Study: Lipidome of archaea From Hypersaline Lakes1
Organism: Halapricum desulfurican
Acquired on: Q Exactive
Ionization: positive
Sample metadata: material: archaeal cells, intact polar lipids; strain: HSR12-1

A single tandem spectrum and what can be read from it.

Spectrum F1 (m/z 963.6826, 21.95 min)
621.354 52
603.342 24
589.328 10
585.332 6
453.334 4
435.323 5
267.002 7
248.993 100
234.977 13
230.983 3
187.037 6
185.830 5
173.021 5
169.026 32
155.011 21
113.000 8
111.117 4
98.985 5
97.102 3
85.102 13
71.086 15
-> Low-mass fragments fit 85.102 C6H13+, 71.086 C5H11+.
